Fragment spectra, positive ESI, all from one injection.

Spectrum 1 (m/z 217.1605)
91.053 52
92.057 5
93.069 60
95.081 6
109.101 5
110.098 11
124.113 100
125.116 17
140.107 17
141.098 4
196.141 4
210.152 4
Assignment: No confident match or formula. Elutes at 135 s.

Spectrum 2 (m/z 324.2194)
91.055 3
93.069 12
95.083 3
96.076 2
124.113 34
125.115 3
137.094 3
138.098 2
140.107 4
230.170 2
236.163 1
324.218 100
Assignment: Likely formula C18H29NO4 ([M+H]+, ion C18H30NO4+). A better scan would help confirm this. Confidence 0.86. Elutes at 151 s.
Fragment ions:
91.055: C7H7+
93.069: C7H9+
124.113: C8H14N+
140.107: C8H14NO+
236.163: C14H22NO2+ (loss of C4H8O2)
324.218: C18H30NO4+ precursor
Candidates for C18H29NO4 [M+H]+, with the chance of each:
19% CN1C2CCC1CC(OC(=O)C1C(O)C(O)C3CC1C3(C)C)C2
81% none of these

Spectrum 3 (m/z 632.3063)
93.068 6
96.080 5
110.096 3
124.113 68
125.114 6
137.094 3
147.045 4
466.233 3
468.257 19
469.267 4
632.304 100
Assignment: Tentative formulas, best first: C33H46NO11+, score 0.20. Elutes at 171 s.

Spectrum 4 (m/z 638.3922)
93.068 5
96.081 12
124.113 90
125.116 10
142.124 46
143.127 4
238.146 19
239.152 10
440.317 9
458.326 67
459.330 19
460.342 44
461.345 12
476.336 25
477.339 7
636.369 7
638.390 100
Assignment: Losses from the precursor: C6H10O5 to 476.336, C6H12O6 to 458.326. Tentative formulas, best first: C34H56NO10+, score 0.54; C41H52NO5+, score 0.19. Under C34H56NO10+: assigned ions: 476.336 C28H46NO5+, 460.342 C28H46NO4+, 458.326 C28H44NO4+, 440.317 C28H42NO3+, 238.146 C13H20NO3+, 142.124 C8H16NO+, 124.113 C8H14N+, 96.081 C6H10N+, 93.068 C7H9+. Elutes at 159 s.

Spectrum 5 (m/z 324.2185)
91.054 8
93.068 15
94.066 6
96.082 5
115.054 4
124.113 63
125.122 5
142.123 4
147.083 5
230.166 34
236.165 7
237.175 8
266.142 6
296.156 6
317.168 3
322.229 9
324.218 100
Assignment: Likely formula C18H29NO4 ([M+H]+, ion C18H30NO4+). A better scan would help confirm this. Confidence 0.87. Elutes at 153 s.
Fragment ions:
91.054: C7H7+
94.066: C6H8N+
96.082: C6H10N+
115.054: C9H7+
124.113: C8H14N+
142.123: C8H16NO+
236.165: C14H22NO2+ (loss of C4H8O2)
266.142: C14H20NO4+ (loss of C4H10)
324.218: C18H30NO4+ precursor
Candidates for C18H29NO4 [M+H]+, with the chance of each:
19% CN1C2CCC1CC(OC(=O)C1C(O)C(O)C3CC1C3(C)C)C2
81% none of these

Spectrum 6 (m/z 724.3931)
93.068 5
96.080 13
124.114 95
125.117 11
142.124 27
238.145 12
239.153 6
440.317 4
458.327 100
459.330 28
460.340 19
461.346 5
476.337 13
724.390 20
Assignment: Ion formula probably C37H58NO13+. Confidence 0.58. Elutes at 165 s.
Fragment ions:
93.068: C7H9+
96.080: C6H10N+
124.114: C8H14N+
142.124: C8H16NO+
238.145: C13H20NO3+
440.317: C28H42NO3+
458.327: C28H44NO4+
460.340: C28H46NO4+
476.337: C28H46NO5+
724.390: C37H58NO13+ precursor

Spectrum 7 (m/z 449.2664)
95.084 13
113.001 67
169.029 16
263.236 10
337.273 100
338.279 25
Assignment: [M+H]+ of C22H41O7P; a weak lead is CCCCCC=CCC=CCCCCCCCC(=O)OCC(O)COP(=O)(O)OC or something close to it. Likely class: Glycerophospholipids. Confidence 0.59. Elutes at 328 s.
Fragment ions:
113.001: CH6O4P+
263.236: C18H31O+
337.273: C21H37O3+
Candidates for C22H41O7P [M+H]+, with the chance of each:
59% CCCCCC=CCC=CCCCCCCCC(=O)OCC(O)COP(=O)(O)OC
4% CCCCCC=CCC=CCCCCCCCC(=O)OC(CO)COP(=O)(O)OC (in silico)
37% none of these

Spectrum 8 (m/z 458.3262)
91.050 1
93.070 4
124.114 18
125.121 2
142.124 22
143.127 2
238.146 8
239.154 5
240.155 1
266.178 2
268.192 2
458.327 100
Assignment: Tentative formulas, best first: C28H44NO4+, score 0.57. If right, neutral C28H43NO4, [M+H]+. Under C28H44NO4+: fragments: 268.192 C15H26NO3+, 266.178 C15H24NO3+, 238.146 C13H20NO3+, 142.124 C8H16NO+, 124.114 C8H14N+, 93.070 C7H9+. Elutes at 163 s.

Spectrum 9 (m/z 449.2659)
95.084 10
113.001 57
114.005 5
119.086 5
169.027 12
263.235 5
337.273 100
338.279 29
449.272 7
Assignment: [M+H]+ of C22H41O7P; a weak lead is CCCCCC=CCC=CCCCCCCCC(=O)OCC(O)COP(=O)(O)OC or something close to it. Likely class: Glycerophospholipids. Confidence 0.58. Elutes at 331 s.
Fragment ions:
95.084: C7H11+
113.001: CH6O4P+
119.086: C9H11+
169.027: C4H10O5P+
263.235: C18H31O+
337.273: C21H37O3+
449.272: C22H42O7P+ precursor
Candidates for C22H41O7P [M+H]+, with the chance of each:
58% CCCCCC=CCC=CCCCCCCCC(=O)OCC(O)COP(=O)(O)OC
4% CCCCCC=CCC=CCCCCCCCC(=O)OC(CO)COP(=O)(O)OC (in silico)
38% none of these

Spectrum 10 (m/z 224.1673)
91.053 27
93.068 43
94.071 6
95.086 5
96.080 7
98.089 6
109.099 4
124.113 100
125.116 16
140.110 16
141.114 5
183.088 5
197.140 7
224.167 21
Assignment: [M+H]+ of C13H21NO2; a weak lead is Tropigline, CC=C(C)C(=O)OC1CC2CCC(C1)N2C or something close to it. A better scan would help confirm this. Confidence 0.59. Elutes at 120 s.
Fragment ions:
91.053: C7H7+
93.068: C7H9+
95.086: C7H11+
96.080: C6H10N+
124.113: C8H14N+
224.167: C13H22NO2+ precursor
Candidates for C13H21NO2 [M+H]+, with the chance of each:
42% Tropigline, CC=C(C)C(=O)OC1CC2CCC(C1)N2C
4% CC=C(C)C(=O)OC12CCCC(CC1)N2C
54% none of these

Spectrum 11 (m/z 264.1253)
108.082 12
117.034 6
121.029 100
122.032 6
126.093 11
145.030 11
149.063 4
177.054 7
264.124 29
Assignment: Likely formula C14H17NO4 ([M+H]+, ion C14H18NO4+). Confidence 0.76. Elutes at 80 s.
Fragment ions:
108.082: C7H10N+
117.034: C8H5O+
121.029: C7H5O2+
126.093: C7H12NO+
145.030: C9H5O2+
177.054: C10H9O3+ (loss of C4H9NO)
264.124: C14H18NO4+ precursor

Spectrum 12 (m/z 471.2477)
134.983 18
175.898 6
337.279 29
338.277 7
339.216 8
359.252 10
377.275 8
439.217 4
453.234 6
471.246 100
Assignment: [M+Na]+ of C22H41O7P; a weak lead is CCCCCC=CCC=CCCCCCCCC(=O)OCC(O)COP(=O)(O)OC or something close to it. Confidence 0.51. Elutes at 332 s.
Fragment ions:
337.279: C21H37O3+
453.234: C22H39NaO6P+ (loss of H2O)
471.246: C22H41NaO7P+ precursor
Candidates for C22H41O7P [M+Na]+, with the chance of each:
51% CCCCCC=CCC=CCCCCCCCC(=O)OCC(O)COP(=O)(O)OC
6% CCCCCC=CCC=CCCCCCCCC(=O)OC(CO)COP(=O)(O)OC (in silico)
43% none of these

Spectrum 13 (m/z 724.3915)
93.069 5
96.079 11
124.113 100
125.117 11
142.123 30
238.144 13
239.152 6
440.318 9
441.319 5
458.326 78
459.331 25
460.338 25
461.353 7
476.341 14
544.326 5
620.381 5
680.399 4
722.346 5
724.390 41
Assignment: Ion formula probably C37H58NO13+. Confidence 0.58. Elutes at 168 s.
Fragment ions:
93.069: C7H9+
124.113: C8H14N+
142.123: C8H16NO+
238.144: C13H20NO3+
441.319: C25H45O6+
458.326: C28H44NO4+
460.338: C28H46NO4+
461.353: C25H49O7+
476.341: C28H46NO5+
544.326: C31H46NO7+
620.381: C34H54NO9+
680.399: C36H58NO11+ (loss of CO2)
724.390: C37H58NO13+ precursor

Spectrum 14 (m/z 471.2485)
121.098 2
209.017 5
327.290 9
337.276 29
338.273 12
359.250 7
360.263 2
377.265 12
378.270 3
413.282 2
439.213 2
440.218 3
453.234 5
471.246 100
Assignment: [M+Na]+ of C22H41O7P; a weak lead is CCCCCC=CCC=CCCCCCCCC(=O)OCC(O)COP(=O)(O)OC or something close to it. A better scan would help confirm this. Confidence 0.51. Elutes at 329 s.
Fragment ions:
327.290: C20H39O3+
377.265: C21H38NaO4+ (loss of CH3O3P)
453.234: C22H39NaO6P+ (loss of H2O)
471.246: C22H41NaO7P+ precursor
Candidates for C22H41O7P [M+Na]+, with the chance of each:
51% CCCCCC=CCC=CCCCCCCCC(=O)OCC(O)COP(=O)(O)OC
5% CCCCCC=CCC=CCCCCCCCC(=O)OC(CO)COP(=O)(O)OC (in silico)
44% none of these

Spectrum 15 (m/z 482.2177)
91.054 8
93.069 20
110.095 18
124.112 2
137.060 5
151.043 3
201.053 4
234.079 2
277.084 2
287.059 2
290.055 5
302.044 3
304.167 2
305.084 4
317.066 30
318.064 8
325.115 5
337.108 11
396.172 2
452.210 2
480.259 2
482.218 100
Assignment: Likely formula C27H31NO7 ([M+H]+, ion C27H32NO7+). A better scan would help confirm this. Confidence 0.82. Elutes at 151 s.
Fragment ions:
91.054: C7H7+
93.069: C7H9+
110.095: C7H12N+
124.112: C8H14N+
137.060: C8H9O2+
201.053: C12H9O3+
234.079: C12H12NO4+
277.084: C18H13O3+
305.084: C19H13O4+
317.066: C16H13O7+
318.064: C15H12NO7+
337.108: C20H17O5+
452.210: C26H30NO6+ (loss of CH2O)
482.218: C27H32NO7+ precursor
Candidates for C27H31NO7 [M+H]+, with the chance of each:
18% COc1cc(C2Oc3c(OC)cc(C=CC(=O)OC4CC5CCC(C4)N5)cc3C2CO)ccc1O (in silico)
82% none of these

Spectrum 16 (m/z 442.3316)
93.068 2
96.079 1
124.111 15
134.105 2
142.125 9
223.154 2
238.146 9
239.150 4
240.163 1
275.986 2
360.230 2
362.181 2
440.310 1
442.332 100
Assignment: Ion formula probably C28H44NO3+. Confidence 0.59. Elutes at 202 s.
Fragment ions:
96.079: C6H10N+
124.111: C8H14N+
142.125: C8H16NO+
238.146: C13H20NO3+
240.163: C13H22NO3+
442.332: C28H44NO3+ precursor

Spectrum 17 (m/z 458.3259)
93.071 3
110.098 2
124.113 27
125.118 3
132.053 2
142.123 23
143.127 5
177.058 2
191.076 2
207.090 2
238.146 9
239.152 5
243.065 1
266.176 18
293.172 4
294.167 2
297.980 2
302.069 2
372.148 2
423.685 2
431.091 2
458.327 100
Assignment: Low-mass fragments fit 110.098 C7H12N+, 93.071 C7H9+. Elutes at 160 s.

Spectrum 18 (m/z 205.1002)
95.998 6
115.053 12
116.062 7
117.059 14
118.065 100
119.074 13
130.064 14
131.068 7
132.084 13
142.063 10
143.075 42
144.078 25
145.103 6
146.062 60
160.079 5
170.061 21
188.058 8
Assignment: Likely formula C11H12N2O2 ([M+H]+, ion C11H13N2O2+). Confidence 0.74. Elutes at 48 s.
Fragment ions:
115.053: C9H7+ (loss of C2H6N2O2)
118.065: C8H8N+ (loss of C3H5NO2)
130.064: C9H8N+ (loss of C2H5NO2)
146.062: C9H8NO+ (loss of C2H5NO)
170.061: C11H8NO+ (loss of H2O + NH3)
Candidates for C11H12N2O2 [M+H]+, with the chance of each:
20% Tryptophan, NC(Cc1c[nH]c2ccccc12)C(=O)O
80% none of these

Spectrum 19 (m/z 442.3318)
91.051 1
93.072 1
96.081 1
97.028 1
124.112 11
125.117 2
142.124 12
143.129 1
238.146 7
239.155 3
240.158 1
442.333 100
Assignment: Ion formula probably C28H44NO3+. Confidence 0.53. Elutes at 198 s.
Fragment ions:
93.072: C7H9+
96.081: C6H10N+
97.028: C5H5O2+
124.112: C8H14N+
142.124: C8H16NO+
238.146: C13H20NO3+
442.333: C28H44NO3+ precursor

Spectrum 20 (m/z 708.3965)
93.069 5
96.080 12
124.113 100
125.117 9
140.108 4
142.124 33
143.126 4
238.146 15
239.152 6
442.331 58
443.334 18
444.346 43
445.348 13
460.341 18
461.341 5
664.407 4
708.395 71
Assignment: Ion formula probably C37H58NO12+. Confidence 0.54. Elutes at 201 s.
Fragment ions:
93.069: C7H9+
96.080: C6H10N+
124.113: C8H14N+
140.108: C8H14NO+
142.124: C8H16NO+
238.146: C13H20NO3+
442.331: C28H44NO3+
444.346: C28H46NO3+
460.341: C28H46NO4+
461.341: C32H45O2+
664.407: C36H58NO10+ (loss of CO2)
708.395: C37H58NO12+ precursor

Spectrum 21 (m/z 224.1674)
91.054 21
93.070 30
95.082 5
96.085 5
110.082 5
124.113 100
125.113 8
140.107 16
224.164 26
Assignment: [M+H]+ of C13H21NO2; a weak lead is Tropigline, CC=C(C)C(=O)OC1CC2CCC(C1)N2C or something close to it. A better scan would help confirm this. Confidence 0.59. Elutes at 114 s.
Fragment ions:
91.054: C7H7+
93.070: C7H9+
124.113: C8H14N+
140.107: C8H14NO+ (loss of C5H8O)
224.164: C13H22NO2+ precursor
Candidates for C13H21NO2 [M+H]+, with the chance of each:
42% Tropigline, CC=C(C)C(=O)OC1CC2CCC(C1)N2C
4% CC=C(C)C(=O)OC12CCCC(CC1)N2C
54% none of these

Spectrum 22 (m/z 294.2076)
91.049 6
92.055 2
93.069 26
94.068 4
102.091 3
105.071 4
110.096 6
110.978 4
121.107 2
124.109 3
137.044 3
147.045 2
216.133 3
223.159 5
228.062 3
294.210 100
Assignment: Ion formula probably C17H28NO3+. Confidence 0.56. Elutes at 133 s.
Fragment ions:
93.069: C7H9+
102.091: C5H12NO+
105.071: C8H9+
110.096: C7H12N+
147.045: C9H7O2+
294.210: C17H28NO3+ precursor

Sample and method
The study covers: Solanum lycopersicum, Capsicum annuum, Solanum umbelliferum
Instrument: micrOTOF-Q II
Material: stem
Extract: ethyl acetate:methanol:water 2:2:1
Study: 3D Nightshades MTQ
Tags: Plant, Metabolomics, Untargeted Metabolomics, GNPS, Nightshade
Accession: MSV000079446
